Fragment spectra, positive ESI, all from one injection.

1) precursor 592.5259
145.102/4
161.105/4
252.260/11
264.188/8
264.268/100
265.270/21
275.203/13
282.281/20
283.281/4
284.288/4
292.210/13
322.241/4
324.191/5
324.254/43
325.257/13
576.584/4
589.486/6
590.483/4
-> Tentatively the lipid Cer 37:3;O3 (C37H69NO4, [M+H]+). Observed at 634 s.
Fragment ions: 324.254 C19H34NO3+; 282.281 C18H36NO+; 264.268 C18H34N+; 145.102 C11H13+

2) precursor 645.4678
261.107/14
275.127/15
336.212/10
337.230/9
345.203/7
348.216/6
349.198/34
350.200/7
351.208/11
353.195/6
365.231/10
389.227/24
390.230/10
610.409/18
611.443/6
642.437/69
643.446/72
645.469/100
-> Ion formula probably C37H66NaO7+. This scan alone may not settle the call. Observed at 527 s.

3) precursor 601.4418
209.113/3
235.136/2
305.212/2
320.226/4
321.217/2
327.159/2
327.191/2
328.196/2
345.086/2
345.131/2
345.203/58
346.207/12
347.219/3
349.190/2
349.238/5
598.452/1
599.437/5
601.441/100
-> Ion formula probably C35H62NaO6+. Observed at 543 s.
Fragment ions: 349.238 C21H33O4+; 347.219 C19H32NaO4+; 345.203 C19H30NaO4+

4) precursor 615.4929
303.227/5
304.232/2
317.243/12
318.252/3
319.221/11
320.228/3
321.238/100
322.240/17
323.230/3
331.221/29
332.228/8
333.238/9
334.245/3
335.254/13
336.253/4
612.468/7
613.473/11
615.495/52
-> Ion formula probably C37H68NaO5+. This scan alone may not settle the call. Observed at 557 s.

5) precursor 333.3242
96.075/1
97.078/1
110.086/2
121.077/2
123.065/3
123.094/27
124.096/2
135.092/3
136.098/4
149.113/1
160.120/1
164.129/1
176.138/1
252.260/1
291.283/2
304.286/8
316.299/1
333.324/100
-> Likely formula C22H40N2 ([M+H]+, ion C22H41N2+). Observed at 542 s.

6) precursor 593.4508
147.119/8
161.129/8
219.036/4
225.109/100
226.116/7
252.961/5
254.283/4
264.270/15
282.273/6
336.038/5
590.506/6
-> Ion formula probably C37H62NaO4+. This scan alone may not settle the call. Observed at 648 s.
Chance of each structure for C37H62O4 [M+Na]+: CC(C)CCCC(C)C1CCC2C3CC=C4CC(OC(=O)CCCCCCCCC(=O)O)CCC4(C)C3CCC12C, p=0.21; CCC(C)C(=O)OCCCCC(=O)OC1CCC2(C)C(=CCC3C2CCC2(C)C(C(C)CCCC(C)C)CCC32)C1, p=0.05; CCCCCCOC(=O)CCC(=O)OC1CCC2(C)C(=CCC3C2CCC2(C)C(C(C)CCCC(C)C)CCC32)C1, p=0.03; other, p=0.71
Fragment ions: 225.109 C10H18NaO4+

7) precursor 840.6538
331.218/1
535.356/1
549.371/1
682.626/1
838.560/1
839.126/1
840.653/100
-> Ion formula probably C46H91NNaO10+. Another ion of the same compound would help confirm this. Observed at 582 s.

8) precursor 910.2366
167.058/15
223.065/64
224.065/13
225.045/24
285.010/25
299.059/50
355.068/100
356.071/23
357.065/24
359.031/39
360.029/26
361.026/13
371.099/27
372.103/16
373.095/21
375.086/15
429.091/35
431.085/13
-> Likely siloxane background ion. Observed at 632 s.

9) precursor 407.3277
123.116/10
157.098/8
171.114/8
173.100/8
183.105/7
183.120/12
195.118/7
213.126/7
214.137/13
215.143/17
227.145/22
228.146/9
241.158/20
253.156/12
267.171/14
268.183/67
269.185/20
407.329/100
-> No confident formula. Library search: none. Observed at 545 s.

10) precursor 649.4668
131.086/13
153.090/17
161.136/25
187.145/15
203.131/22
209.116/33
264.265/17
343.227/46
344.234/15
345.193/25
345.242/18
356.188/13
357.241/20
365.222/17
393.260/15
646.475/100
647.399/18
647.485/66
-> Low-mass fragments fit 131.086 C10H11+. No confident formula. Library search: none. Observed at 524 s.

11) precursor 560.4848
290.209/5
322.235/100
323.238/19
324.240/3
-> Ranked ion formulas (unconfirmed): C32H66NO6+ (score 0.58, explains 80%). If right, neutral C32H62O6, [M+NH4]+. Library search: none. Observed at 562 s.

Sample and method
Source given for the study: animalia
Instrument: maXis
Preparation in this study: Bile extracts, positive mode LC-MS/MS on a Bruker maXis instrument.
Material: bile
Method: positive mode LC-MS/MS, maXis
Dataset: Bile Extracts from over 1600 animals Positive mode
Keywords: Bile Acids, Animals, Bile Salts
Accession: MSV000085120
